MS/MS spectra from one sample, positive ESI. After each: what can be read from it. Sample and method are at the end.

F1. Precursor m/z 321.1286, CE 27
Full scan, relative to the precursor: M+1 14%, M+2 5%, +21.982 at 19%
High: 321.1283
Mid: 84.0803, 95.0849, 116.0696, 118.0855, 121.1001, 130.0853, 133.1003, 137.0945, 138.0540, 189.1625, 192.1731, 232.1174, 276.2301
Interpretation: By mass alone: 133.1003 C10H13+, 121.1001 C9H13+, 118.0855 C5H12NO2+, 116.0696 C5H10NO2+, 95.0849 C7H11+, 84.0803 C5H10N+. Often a marker: 84.0803 (lysine or pipecolate immonium); isomers are possible. No formula scored well. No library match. Retention 45 s.

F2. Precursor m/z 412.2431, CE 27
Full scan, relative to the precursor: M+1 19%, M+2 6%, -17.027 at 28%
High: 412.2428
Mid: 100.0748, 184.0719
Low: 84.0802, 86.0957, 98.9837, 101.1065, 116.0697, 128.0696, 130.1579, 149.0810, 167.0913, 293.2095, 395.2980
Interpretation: By mass alone: 130.1579 C8H20N+, 116.0697 C5H10NO2+, 101.1065 C5H13N2+, 86.0957 C5H12N+, 84.0802 C5H10N+. Often a marker: 84.0802 (lysine or pipecolate immonium); isomers are possible. No formula scored well. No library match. Retention 45 s.

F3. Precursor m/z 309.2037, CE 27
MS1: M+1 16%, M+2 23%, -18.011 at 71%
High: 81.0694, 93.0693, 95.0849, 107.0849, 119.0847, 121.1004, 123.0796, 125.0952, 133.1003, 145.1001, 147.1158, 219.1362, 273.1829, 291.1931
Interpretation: By mass alone: 147.1158 C11H15+, 145.1001 C11H13+, 133.1003 C10H13+, 125.0952 C8H13O+, 123.0796 C8H11O+, 121.1004 C9H13+, 119.0847 C9H11+, 107.0849 C8H11+, 95.0849 C7H11+, 93.0693 C7H9+, 81.0694 C6H9+. No formula scored well. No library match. Retention 45 s.

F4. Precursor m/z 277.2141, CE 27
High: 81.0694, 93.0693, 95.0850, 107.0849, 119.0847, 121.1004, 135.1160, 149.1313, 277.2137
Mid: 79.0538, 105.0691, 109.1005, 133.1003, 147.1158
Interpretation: By mass alone: 149.1313 C11H17+, 147.1158 C11H15+, 135.1160 C10H15+, 133.1003 C10H13+, 121.1004 C9H13+, 119.0847 C9H11+, 109.1005 C8H13+, 107.0849 C8H11+, 105.0691 C8H9+, 95.0850 C7H11+, 93.0693 C7H9+, 81.0694 C6H9+, 79.0538 C6H7+. Candidate ion formulas, none certain: C16H30NaO2+ (score 0.14, explains 93%). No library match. The spectrum may be mixed. Retention 46 s.

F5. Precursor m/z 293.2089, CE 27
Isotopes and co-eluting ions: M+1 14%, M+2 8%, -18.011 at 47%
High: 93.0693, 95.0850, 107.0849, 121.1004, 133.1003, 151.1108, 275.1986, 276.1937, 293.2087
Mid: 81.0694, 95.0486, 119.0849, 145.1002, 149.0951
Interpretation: By mass alone: 151.1108 C10H15O+, 149.0951 C10H13O+, 145.1002 C11H13+, 133.1003 C10H13+, 121.1004 C9H13+, 119.0849 C9H11+, 107.0849 C8H11+, 95.0850 C7H11+, 95.0486 C6H7O+, 93.0693 C7H9+, 81.0694 C6H9+. No formula scored well. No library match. Retention 46 s.

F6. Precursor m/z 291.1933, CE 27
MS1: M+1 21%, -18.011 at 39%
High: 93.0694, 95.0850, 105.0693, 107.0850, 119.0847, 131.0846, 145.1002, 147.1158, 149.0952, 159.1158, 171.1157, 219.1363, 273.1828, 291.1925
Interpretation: By mass alone: 171.1157 C13H15+, 159.1158 C12H15+, 149.0952 C10H13O+, 147.1158 C11H15+, 145.1002 C11H13+, 131.0846 C10H11+, 119.0847 C9H11+, 107.0850 C8H11+, 105.0693 C8H9+, 95.0850 C7H11+, 93.0694 C7H9+. No formula scored well. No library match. Retention 46 s.

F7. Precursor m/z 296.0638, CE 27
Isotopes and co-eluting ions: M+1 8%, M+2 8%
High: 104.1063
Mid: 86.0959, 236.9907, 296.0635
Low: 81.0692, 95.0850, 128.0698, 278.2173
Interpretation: By mass alone: 104.1063 C5H14NO+, 86.0959 C5H12N+. Often a marker: 104.1063 (choline), 86.0959 (leucine or isoleucine immonium); isomers are possible. Candidate ion formulas, none certain: C8H15N3O7P+ (score 0.19, explains 73%). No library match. Retention 47 s.

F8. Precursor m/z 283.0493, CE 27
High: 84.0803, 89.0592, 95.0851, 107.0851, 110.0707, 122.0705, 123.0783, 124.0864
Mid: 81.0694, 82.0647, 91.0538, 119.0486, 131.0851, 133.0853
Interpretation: Candidate ion formulas, none certain: C10H11N4O4S+ (score 0.75, explains 77%). The first would be C10H10N4O4S as [M+H]+. Under C10H11N4O4S+: fragment formulas: 122.0705 C6H8N3+, 119.0486 C8H7O+, 110.0707 C5H8N3+, 107.0851 C8H11+, 95.0851 C7H11+, 91.0538 C7H7+, 82.0647 C5H8N+, 81.0694 C6H9+. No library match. The spectrum may be mixed. Retention 47 s.

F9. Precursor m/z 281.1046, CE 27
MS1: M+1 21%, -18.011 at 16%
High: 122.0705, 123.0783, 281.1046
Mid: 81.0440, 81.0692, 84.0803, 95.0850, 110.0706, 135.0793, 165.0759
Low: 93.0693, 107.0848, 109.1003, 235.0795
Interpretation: By mass alone: 122.0705 C6H8N3+, 110.0706 C5H8N3+, 95.0850 C7H11+, 84.0803 C5H10N+, 81.0692 C6H9+, 81.0440 C4H5N2+. No formula scored well. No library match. Retention 48 s.

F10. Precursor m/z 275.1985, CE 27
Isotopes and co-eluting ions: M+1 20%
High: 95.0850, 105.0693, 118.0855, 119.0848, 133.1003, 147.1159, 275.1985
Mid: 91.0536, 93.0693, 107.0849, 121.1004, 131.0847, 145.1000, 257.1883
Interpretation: Tentative composition C18H27O2+. Confidence 0.80. Retention 49 s.
Fragment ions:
- 275.1985 C18H27O2+ (precursor)
- 257.1883 C18H25O+ (loss of H2O)
- 147.1159 C11H15+
- 145.1000 C11H13+
- 133.1003 C10H13+
- 131.0847 C10H11+
- 121.1004 C9H13+
- 119.0848 C9H11+
- 107.0849 C8H11+
- 105.0693 C8H9+
- 95.0850 C7H11+
- 93.0693 C7H9+
- 91.0536 C7H7+

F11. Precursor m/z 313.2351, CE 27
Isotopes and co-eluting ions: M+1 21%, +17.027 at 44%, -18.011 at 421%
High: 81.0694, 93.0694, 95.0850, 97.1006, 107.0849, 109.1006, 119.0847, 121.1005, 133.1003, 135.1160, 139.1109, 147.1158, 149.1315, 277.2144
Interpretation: By mass alone: 149.1315 C11H17+, 139.1109 C9H15O+, 135.1160 C10H15+, 121.1005 C9H13+, 109.1006 C8H13+, 107.0849 C8H11+, 97.1006 C7H13+, 95.0850 C7H11+, 93.0694 C7H9+, 81.0694 C6H9+. No formula scored well. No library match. Retention 49 s.

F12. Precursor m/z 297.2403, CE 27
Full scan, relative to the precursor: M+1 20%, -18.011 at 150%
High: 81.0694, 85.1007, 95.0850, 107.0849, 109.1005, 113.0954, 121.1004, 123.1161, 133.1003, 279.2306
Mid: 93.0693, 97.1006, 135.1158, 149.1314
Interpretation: By mass alone: 149.1314 C11H17+, 135.1158 C10H15+, 123.1161 C9H15+, 121.1004 C9H13+, 113.0954 C7H13O+, 109.1005 C8H13+, 107.0849 C8H11+, 97.1006 C7H13+, 95.0850 C7H11+, 93.0693 C7H9+, 85.1007 C6H13+, 81.0694 C6H9+. Candidate ion formulas, none certain: C16H34NaO3+ (score 0.15, explains 84%). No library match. Retention 49 s.

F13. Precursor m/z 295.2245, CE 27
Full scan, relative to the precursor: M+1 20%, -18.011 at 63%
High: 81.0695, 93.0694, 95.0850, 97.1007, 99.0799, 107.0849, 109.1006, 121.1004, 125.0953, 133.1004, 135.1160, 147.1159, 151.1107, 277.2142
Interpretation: Tentative composition C18H31O3+. Confidence 0.80. Retention 50 s.
Fragment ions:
- 277.2142 C18H29O2+ (loss of H2O)
- 151.1107 C10H15O+
- 147.1159 C11H15+
- 135.1160 C10H15+
- 133.1004 C10H13+
- 125.0953 C8H13O+
- 121.1004 C9H13+
- 109.1006 C8H13+
- 107.0849 C8H11+
- 99.0799 C6H11O+
- 97.1007 C7H13+
- 95.0850 C7H11+
- 93.0694 C7H9+
- 81.0695 C6H9+

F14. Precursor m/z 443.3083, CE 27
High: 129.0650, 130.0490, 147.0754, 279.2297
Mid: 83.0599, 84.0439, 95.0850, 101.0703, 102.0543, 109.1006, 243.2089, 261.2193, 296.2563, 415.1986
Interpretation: By mass alone: 147.0754 C5H11N2O3+, 130.0490 C5H8NO3+, 129.0650 C5H9N2O2+, 109.1006 C8H13+, 102.0543 C4H8NO2+, 101.0703 C4H9N2O+, 95.0850 C7H11+, 84.0439 C4H6NO+, 83.0599 C4H7N2+. Often a marker: 84.0439 (glutamate or glutamine fragment); isomers are possible. No formula scored well. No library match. The spectrum may be mixed. Retention 51 s.

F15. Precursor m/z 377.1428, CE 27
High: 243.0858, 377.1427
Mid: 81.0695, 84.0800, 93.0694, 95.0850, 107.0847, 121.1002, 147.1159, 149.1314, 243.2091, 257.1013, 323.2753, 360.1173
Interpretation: Candidate ion formulas, none certain: C16H25O10+ (score 0.63, explains 70%). The first would be C16H24O10 as [M+H]+. Under C16H25O10+: main product ions: 257.1013 C12H17O6+, 243.0858 C11H15O6+, 149.1314 C11H17+, 147.1159 C11H15+, 121.1002 C9H13+, 107.0847 C8H11+, 95.0850 C7H11+, 93.0694 C7H9+, 81.0695 C6H9+. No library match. The spectrum may be mixed. Retention 51 s.

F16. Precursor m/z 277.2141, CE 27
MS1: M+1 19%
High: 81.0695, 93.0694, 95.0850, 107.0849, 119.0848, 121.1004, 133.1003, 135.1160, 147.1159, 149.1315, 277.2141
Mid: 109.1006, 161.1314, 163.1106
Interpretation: By mass alone: 161.1314 C12H17+, 149.1315 C11H17+, 147.1159 C11H15+, 135.1160 C10H15+, 133.1003 C10H13+, 121.1004 C9H13+, 119.0848 C9H11+, 109.1006 C8H13+, 107.0849 C8H11+, 95.0850 C7H11+, 93.0694 C7H9+, 81.0695 C6H9+. No formula scored well. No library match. Retention 52 s.

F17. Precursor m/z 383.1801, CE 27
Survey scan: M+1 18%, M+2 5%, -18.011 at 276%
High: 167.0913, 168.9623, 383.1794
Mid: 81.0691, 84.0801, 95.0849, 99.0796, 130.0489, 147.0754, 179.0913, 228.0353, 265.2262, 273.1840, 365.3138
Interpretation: By mass alone: 147.0754 C5H11N2O3+, 130.0489 C5H8NO3+, 95.0849 C7H11+, 84.0801 C5H10N+, 81.0691 C6H9+. Often a marker: 84.0801 (lysine or pipecolate immonium); isomers are possible. No formula scored well. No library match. Retention 52 s.

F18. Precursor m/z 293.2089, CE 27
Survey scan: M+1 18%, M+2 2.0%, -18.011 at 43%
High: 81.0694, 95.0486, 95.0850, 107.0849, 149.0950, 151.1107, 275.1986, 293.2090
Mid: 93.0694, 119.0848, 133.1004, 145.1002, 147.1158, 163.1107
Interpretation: By mass alone: 163.1107 C11H15O+, 147.1158 C11H15+, 145.1002 C11H13+, 133.1004 C10H13+, 119.0848 C9H11+, 107.0849 C8H11+, 95.0850 C7H11+, 95.0486 C6H7O+, 93.0694 C7H9+, 81.0694 C6H9+. No formula scored well. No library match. Retention 52 s.

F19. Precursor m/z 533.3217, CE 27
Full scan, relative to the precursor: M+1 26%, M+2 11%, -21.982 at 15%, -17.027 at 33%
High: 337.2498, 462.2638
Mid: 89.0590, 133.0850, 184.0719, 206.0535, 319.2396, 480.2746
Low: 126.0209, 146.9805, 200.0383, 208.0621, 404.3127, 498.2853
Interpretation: By mass alone: 133.0850 C6H13O3+, 89.0590 C4H9O2+. No formula scored well. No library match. Retention 53 s.

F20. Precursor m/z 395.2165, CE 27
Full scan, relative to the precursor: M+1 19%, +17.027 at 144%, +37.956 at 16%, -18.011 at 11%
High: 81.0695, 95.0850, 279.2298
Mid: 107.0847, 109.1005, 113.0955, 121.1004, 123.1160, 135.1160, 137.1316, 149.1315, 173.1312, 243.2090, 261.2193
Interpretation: By mass alone: 173.1312 C13H17+, 149.1315 C11H17+, 137.1316 C10H17+, 135.1160 C10H15+, 123.1160 C9H15+, 121.1004 C9H13+, 113.0955 C7H13O+, 109.1005 C8H13+, 107.0847 C8H11+, 95.0850 C7H11+, 81.0695 C6H9+. Candidate ion formulas, none certain: C20H31N2O6+ (score 0.25, explains 97%). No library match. Retention 54 s.

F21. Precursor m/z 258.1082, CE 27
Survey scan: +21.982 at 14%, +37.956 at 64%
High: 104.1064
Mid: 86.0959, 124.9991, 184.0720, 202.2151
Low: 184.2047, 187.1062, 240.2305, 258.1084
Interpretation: By mass alone: 104.1064 C5H14NO+, 86.0959 C5H12N+. Often a marker: 104.1064 (choline); isomers are possible. Candidate ion formulas, none certain: C10H16N3O5+ (score 0.39, explains 64%). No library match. Retention 55 s.

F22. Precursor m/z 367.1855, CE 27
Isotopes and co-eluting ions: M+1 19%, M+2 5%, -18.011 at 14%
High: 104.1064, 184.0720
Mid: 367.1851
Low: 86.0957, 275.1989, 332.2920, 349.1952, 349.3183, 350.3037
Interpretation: By mass alone: 104.1064 C5H14NO+. Often a marker: 104.1064 (choline); isomers are possible. Candidate ion formulas, none certain: C18H27N2O6+ (score 0.38, explains 70%). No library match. Retention 56 s.

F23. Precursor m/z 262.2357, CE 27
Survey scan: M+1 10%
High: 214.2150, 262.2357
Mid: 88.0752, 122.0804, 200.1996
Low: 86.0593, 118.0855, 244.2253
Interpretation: By mass alone: 122.0804 C4H12NO3+, 118.0855 C5H12NO2+, 88.0752 C4H10NO+. No formula scored well. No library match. Retention 57 s.

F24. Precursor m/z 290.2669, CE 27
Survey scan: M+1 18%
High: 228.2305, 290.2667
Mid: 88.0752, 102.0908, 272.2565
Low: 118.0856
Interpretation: By mass alone: 102.0908 C5H12NO+, 88.0752 C4H10NO+. No formula scored well. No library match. Retention 58 s.

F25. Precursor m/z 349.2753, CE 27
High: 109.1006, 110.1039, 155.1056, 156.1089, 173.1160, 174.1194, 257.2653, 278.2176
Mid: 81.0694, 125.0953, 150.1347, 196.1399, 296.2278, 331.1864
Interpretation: By mass alone: 125.0953 C8H13O+, 109.1006 C8H13+, 81.0694 C6H9+. No formula scored well. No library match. The spectrum may be mixed. Retention 58 s.

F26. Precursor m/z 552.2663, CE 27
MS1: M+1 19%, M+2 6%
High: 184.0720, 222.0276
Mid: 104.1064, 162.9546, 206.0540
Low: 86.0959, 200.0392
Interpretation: By mass alone: 104.1064 C5H14NO+. No formula scored well. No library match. Retention 58 s.

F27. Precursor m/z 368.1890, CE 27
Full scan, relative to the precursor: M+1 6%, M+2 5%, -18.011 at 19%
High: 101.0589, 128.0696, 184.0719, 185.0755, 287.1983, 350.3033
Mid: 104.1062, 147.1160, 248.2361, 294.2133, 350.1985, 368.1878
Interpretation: By mass alone: 147.1160 C11H15+, 104.1062 C5H14NO+. Often a marker: 104.1062 (choline); isomers are possible. No formula scored well. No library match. Retention 59 s.

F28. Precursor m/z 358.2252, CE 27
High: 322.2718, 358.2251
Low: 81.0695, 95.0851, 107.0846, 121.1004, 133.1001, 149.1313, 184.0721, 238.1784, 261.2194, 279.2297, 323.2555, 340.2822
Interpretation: By mass alone: 149.1313 C11H17+, 121.1004 C9H13+, 95.0851 C7H11+, 81.0695 C6H9+. No formula scored well. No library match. The spectrum may be mixed. Retention 60 s.

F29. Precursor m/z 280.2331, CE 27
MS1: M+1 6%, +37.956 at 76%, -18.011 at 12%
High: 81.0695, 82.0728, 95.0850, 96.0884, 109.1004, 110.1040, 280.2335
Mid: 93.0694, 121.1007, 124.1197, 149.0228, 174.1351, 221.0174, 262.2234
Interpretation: No formula scored well. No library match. Retention 61 s.

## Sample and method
Organism: Helicoverpa armigera
Instrument: Thermo Fusion Tribrid Orbitrap
Medium: artificial diet
Material: whole larvae
Treatment: artificial diet (control)
Method: positive mode
Time: late response (48 h)
Sample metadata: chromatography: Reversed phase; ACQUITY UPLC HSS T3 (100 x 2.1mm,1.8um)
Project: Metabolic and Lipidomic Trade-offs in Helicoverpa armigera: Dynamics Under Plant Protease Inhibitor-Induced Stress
